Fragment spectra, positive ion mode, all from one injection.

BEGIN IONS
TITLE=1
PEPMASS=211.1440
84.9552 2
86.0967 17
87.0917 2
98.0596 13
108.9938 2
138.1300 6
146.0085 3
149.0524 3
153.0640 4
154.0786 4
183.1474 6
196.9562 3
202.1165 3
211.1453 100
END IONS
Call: Tentatively Cyclo(proline-leucine), CC(C)CC1NC(=O)C2CCCN2C1=O or a related isomer (C11H18N2O2, [M+H]+). tR 3.7 min.

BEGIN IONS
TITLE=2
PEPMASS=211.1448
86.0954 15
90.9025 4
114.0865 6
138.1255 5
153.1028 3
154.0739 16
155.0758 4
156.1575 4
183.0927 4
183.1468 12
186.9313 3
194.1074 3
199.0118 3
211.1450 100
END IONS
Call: Tentatively Cyclo(proline-leucine), CC(C)CC1NC(=O)C2CCCN2C1=O or a related isomer (C11H18N2O2, [M+H]+). tR 3.6 min.

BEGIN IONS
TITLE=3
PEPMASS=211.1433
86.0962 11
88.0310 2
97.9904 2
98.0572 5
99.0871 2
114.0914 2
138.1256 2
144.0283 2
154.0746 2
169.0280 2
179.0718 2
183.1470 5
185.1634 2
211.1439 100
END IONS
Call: Tentatively Cyclo(proline-leucine), CC(C)CC1NC(=O)C2CCCN2C1=O or a related isomer (C11H18N2O2, [M+H]+). tR 4.0 min.

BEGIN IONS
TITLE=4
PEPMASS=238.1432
81.0663 5
121.0877 8 C8H11N+•
122.1059 5
125.0776 5
125.1011 7
126.0546 6 C6H8NO2+
136.1131 13
137.0965 7 C9H13O+
148.0807 11
150.1246 10
162.9010 5
171.0647 5
178.1230 62 C11H16NO+
238.1430 100 C13H20NO3+ (precursor)
END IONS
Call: Likely formula C13H19NO3 ([M+H]+, ion C13H20NO3+). Estimated probability 0.71. tR 3.4 min.

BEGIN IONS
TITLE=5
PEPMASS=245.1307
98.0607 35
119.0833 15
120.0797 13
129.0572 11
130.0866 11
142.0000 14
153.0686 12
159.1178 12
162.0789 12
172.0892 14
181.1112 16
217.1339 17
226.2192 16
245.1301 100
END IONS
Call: By mass alone: 130.0866 C6H12NO2+, 98.0607 C5H8NO+. No formula scored well. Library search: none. tR 3.9 min.

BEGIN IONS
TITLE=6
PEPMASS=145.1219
85.0401 3
89.0600 45
90.0634 4
97.0685 4
97.1027 3
99.0803 4 C6H11O+
103.0761 24 C5H11O2+
104.0050 5
104.0631 3
112.0131 9
121.0266 5
122.0218 4
125.0932 8
145.1223 100 C8H17O2+ (precursor)
END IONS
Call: Likely formula C8H16O2 ([M+H]+, ion C8H17O2+). A better scan would help confirm this. Estimated probability 0.91. tR 3.5 min.
Ranked candidates for C8H16O2 [M+H]+: octanoate, CCCCCCCC(=O)O, p=0.21; 6-Methylheptanoic acid, CC(C)CCCCC(=O)O, p=0.05; Methyl heptanoate, CCCCCCC(=O)OC, p=0.04; other, p=0.70

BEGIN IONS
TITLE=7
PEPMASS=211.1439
86.0963 8 C5H12N+
87.0985 4
97.9912 2
98.0596 23 C5H8NO+
126.9694 3
138.1270 9 C9H16N+
140.1487 3
154.0732 9 C7H10N2O2+•
154.1352 4
157.0865 2
181.1320 3 C10H17N2O+
186.9530 3
189.0834 3
211.1438 100 C11H19N2O2+ (precursor)
END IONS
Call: Tentatively Cyclo(proline-leucine), CC(C)CC1NC(=O)C2CCCN2C1=O or a related isomer (C11H18N2O2, [M+H]+). Estimated probability 0.55. tR 4.1 min.
Ranked candidates for C11H18N2O2 [M+H]+: Cyclo(proline-leucine), CC(C)CC1NC(=O)C2CCCN2C1=O, p=0.34; CCCCC1NC(=O)C2CCCN2C1=O, p=0.06; other, p=0.60

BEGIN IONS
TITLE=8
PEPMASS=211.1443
86.0961 22 C5H12N+
98.0588 2 C5H8NO+
138.1293 2
140.1348 2
153.0430 1
154.0767 3
162.0093 1
165.1442 2
166.1200 1
168.1425 1
169.0187 2
175.0730 1
183.1601 3
211.1442 100 C11H19N2O2+ (precursor)
END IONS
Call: Likely formula C11H18N2O2 ([M+H]+, ion C11H19N2O2+). Estimated probability 0.81. tR 3.8 min.

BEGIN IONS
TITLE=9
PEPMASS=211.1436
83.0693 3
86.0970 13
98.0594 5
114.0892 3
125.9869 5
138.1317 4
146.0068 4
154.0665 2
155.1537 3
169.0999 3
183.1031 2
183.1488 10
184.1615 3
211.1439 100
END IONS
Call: Tentatively Cyclo(proline-leucine), CC(C)CC1NC(=O)C2CCCN2C1=O or a related isomer (C11H18N2O2, [M+H]+). tR 4.0 min.

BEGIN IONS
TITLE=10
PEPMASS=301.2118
79.0541 8 C6H7+
84.0454 28 C4H6NO+
96.0635 9
101.0695 13 C4H9N2O+
129.0675 29
130.0492 100 C5H8NO3+
147.0739 45
155.1430 19 C10H19O+
159.0922 9 C10H11N2+
172.1696 31 C10H22NO+
188.0663 9
194.1091 8
205.0973 12
238.1873 11
END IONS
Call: Likely Gln-C10:0, CCCCCCCCCC(=O)NC(CCC(N)=O)C(=O)O or a close isomer (C15H28N2O4, [M+H]+). Class: Carboxylic acids and derivatives. Estimated probability 0.75. tR 3.2 min.
Ranked candidates for C15H28N2O4 [M+H]+: Gln-C10:0, CCCCCCCCCC(=O)NC(CCC(N)=O)C(=O)O, p=0.21; other, p=0.79

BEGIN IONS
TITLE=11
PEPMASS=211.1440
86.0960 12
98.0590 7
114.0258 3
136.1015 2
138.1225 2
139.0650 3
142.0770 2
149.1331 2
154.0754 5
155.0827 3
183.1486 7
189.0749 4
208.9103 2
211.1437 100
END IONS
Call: Ion formula C11H19N2O2+; adduct and structure open. tR 3.7 min.

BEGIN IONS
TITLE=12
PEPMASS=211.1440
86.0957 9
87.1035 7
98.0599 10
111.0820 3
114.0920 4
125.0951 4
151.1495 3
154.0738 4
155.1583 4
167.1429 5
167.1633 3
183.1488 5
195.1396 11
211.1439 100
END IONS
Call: Ion formula C11H19N2O2+; adduct and structure open. tR 3.7 min.

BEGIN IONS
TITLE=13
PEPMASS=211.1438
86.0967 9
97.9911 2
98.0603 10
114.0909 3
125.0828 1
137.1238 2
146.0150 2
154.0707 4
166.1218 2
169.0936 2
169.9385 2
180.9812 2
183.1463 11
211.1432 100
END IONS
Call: Ion formula C11H19N2O2+; adduct and structure open. tR 4.1 min.

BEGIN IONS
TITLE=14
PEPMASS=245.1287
98.0598 39 C5H8NO+
120.0800 68 C8H10N+
130.0765 11 C10H10+•
143.9940 19
154.0734 12 C7H10N2O2+•
159.1191 14
163.1461 14
184.0638 9 C11H8N2O+•
197.0837 17 C13H11NO+•
223.1143 14
229.0951 15 C13H13N2O2+
235.0912 13
237.0293 9
245.1295 100 C14H17N2O2+ (precursor)
END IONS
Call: Tentatively cyclo(L-Phe-D-Pro), O=C1NC(Cc2ccccc2)C(=O)N2CCCC12 or a related isomer (C14H16N2O2, [M+H]+). Estimated probability 0.63. tR 3.8 min.
Ranked candidates for C14H16N2O2 [M+H]+: cyclo(L-Phe-D-Pro), O=C1NC(Cc2ccccc2)C(=O)N2CCCC12, p=0.43; other, p=0.57

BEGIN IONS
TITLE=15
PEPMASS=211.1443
84.9576 4
86.0956 19 C5H12N+
98.0598 17 C5H8NO+
114.0912 18 C6H12NO+
117.0735 4
125.9767 4
131.9221 4
138.1281 18 C9H16N+
153.0547 4
154.0670 9
167.1528 3 C10H19N2+
183.1479 9 C10H19N2O+
187.0992 4
211.1441 100 C11H19N2O2+ (precursor)
END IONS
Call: Tentatively Cyclo(proline-leucine), CC(C)CC1NC(=O)C2CCCN2C1=O or a related isomer (C11H18N2O2, [M+H]+). Class: Carboxylic acids and derivatives. Estimated probability 0.57. tR 3.8 min.
Ranked candidates for C11H18N2O2 [M+H]+: Cyclo(proline-leucine), CC(C)CC1NC(=O)C2CCCN2C1=O, p=0.57; CCCCC1NC(=O)C2CCCN2C1=O, p=0.06; other, p=0.37

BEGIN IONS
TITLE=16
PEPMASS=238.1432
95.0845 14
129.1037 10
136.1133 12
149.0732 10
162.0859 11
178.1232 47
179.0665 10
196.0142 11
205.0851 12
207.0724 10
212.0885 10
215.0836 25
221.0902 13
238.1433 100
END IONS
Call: Best ion formula, uncertain: C13H20NO3+. tR 3.5 min.

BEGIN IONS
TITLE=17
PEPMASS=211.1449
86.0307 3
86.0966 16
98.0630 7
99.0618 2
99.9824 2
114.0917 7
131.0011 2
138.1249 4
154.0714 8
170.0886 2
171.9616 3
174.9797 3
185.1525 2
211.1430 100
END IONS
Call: Tentatively Cyclo(proline-leucine), CC(C)CC1NC(=O)C2CCCN2C1=O or a related isomer (C11H18N2O2, [M+H]+). tR 4.2 min.

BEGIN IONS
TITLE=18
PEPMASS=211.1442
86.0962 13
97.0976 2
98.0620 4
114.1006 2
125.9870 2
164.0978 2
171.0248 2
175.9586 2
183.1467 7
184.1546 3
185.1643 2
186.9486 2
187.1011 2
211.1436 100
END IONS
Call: Ion formula C11H19N2O2+; adduct and structure open. tR 3.9 min.

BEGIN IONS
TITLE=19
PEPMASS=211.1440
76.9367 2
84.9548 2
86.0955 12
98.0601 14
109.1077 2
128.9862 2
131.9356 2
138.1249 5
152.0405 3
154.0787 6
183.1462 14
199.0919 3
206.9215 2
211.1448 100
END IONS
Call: Tentatively Cyclo(proline-leucine), CC(C)CC1NC(=O)C2CCCN2C1=O or a related isomer (C11H18N2O2, [M+H]+). tR 3.8 min.

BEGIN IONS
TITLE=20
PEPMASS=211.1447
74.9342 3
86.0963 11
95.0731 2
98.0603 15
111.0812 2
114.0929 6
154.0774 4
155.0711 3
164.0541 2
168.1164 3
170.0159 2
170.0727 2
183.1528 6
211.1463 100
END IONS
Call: By mass alone: 111.0812 C7H11O+, 86.0963 C5H12N+. Commonly read as 86.0963 (leucine or isoleucine immonium), though other structures fit. No formula scored well. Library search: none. tR 4.1 min.

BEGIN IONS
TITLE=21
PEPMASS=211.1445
84.0792 4
86.0959 25 C5H12N+
98.0589 16 C5H8NO+
114.0752 5
115.0948 3
138.1251 10
165.1393 5 C10H17N2+
166.1190 4
175.0900 4
183.1499 10 C10H19N2O+
186.0425 3
194.1166 4 C11H16NO2+
209.1253 5
211.1443 100 C11H19N2O2+ (precursor)
END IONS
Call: Likely formula C11H18N2O2 ([M+H]+, ion C11H19N2O2+). Class: Carboxylic acids and derivatives. Estimated probability 0.87. tR 3.8 min.
Ranked candidates for C11H18N2O2 [M+H]+: Cyclo(proline-leucine), CC(C)CC1NC(=O)C2CCCN2C1=O, p=0.16; CCCCC1NC(=O)C2CCCN2C1=O, p=0.06; other, p=0.78

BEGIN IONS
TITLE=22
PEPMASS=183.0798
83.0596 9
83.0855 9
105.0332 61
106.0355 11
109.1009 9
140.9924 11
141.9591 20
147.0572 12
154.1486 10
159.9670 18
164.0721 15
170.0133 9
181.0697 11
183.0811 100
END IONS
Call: Tentatively Benzophenone, O=C(c1ccccc1)c1ccccc1 or a related isomer (C13H10O, [M+H]+). tR 3.8 min.

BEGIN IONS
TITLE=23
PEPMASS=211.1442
84.0874 5
86.0952 26 C5H12N+
98.0552 4
128.9855 3
136.1028 3
139.1273 2
153.0692 3
154.0757 3
155.1566 3
156.1638 3
165.1367 3
183.1490 12 C10H19N2O+
194.1267 3
211.1439 100 C11H19N2O2+ (precursor)
END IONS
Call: Likely formula C11H18N2O2 ([M+H]+, ion C11H19N2O2+). Class: Carboxylic acids and derivatives. Estimated probability 0.87. tR 3.6 min.
Ranked candidates for C11H18N2O2 [M+H]+: Cyclo(proline-leucine), CC(C)CC1NC(=O)C2CCCN2C1=O, p=0.22; CCCCC1NC(=O)C2CCCN2C1=O, p=0.07; other, p=0.71

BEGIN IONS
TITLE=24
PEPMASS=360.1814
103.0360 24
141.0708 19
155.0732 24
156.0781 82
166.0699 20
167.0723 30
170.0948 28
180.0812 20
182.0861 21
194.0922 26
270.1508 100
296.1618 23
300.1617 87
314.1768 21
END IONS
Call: Losses from the precursor: CH2O2 to 314.1768. No formula scored well. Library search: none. tR 3.3 min.

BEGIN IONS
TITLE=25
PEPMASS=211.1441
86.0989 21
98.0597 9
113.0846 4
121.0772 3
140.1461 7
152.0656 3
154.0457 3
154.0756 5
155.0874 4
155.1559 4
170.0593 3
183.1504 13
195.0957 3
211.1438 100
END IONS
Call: Best ion formula, uncertain: C11H19N2O2+. tR 3.6 min.

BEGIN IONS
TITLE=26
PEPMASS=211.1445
86.0956 21 C5H12N+
87.0998 2
88.9528 2
95.0842 2 C7H11+
98.0574 3
113.0945 2 C7H13O+
125.9878 2
135.0858 3
138.1266 4 C9H16N+
154.0740 9 C7H10N2O2+•
165.1106 4
180.0874 2
183.1488 3 C10H19N2O+
211.1446 100 C11H19N2O2+ (precursor)
END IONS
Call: Likely formula C11H18N2O2 ([M+H]+, ion C11H19N2O2+). Estimated probability 0.72. tR 4.2 min.
Ranked candidates for C11H18N2O2 [M+H]+: Cyclo(proline-leucine), CC(C)CC1NC(=O)C2CCCN2C1=O, p=0.13; CCCCC1NC(=O)C2CCCN2C1=O, p=0.08; other, p=0.79

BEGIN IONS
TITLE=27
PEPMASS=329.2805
84.0807 49 C5H10N+
85.0841 4
95.0848 8 C7H11+
129.1030 50 C6H13N2O+
130.0860 20 C6H12NO2+
147.1136 23 C6H15N2O2+
175.0134 7
183.1722 4
245.1266 5
266.2489 5 C17H32NO+
308.1220 5
311.1946 4
311.2698 10 C18H35N2O2+
329.2793 100 C18H37N2O3+ (precursor)
END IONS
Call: Tentatively Lauroyl Lysine, CCCCCCCCCCCC(=O)NCCCCC(N)C(=O)O or a related isomer (C18H36N2O3, [M+H]+). Class: Carboxylic acids and derivatives. Estimated probability 0.54. tR 3.3 min.
Ranked candidates for C18H36N2O3 [M+H]+: Lauroyl Lysine, CCCCCCCCCCCC(=O)NCCCCC(N)C(=O)O, p=0.31; Lys-C12:0, CCCCCCCCCCCC(=O)NC(CCCCN)C(=O)O, p=0.07; 2,6-diamino-7-oxooctadecanoic acid, CCCCCCCCCCCC(=O)C(N)CCCC(N)C(=O)O, p=0.03; other, p=0.59

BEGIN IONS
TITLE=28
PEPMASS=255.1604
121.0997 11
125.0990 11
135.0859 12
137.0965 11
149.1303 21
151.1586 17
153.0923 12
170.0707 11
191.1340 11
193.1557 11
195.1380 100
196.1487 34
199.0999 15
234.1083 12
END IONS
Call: Best ion formula, uncertain: C14H23O4+. A better scan would help confirm this. Much of the strong signal is not assigned to this ion. tR 3.4 min.

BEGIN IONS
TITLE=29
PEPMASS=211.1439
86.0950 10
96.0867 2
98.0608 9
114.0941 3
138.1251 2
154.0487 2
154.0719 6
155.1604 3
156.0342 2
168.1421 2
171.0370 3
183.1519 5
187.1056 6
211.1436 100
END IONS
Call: Tentatively Cyclo(proline-leucine), CC(C)CC1NC(=O)C2CCCN2C1=O or a related isomer (C11H18N2O2, [M+H]+). tR 3.8 min.

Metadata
Study organism: Homo sapiens
Mass spectrometer: maXis
Method: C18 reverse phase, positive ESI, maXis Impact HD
Strain: Bifidobacterium breve JCP7499
Extract: SPE, 100% methanol elution
Setting: anaerobic
Material: culture supernatant
Medium: tryptic soy broth
Data set: HMP cultures full set
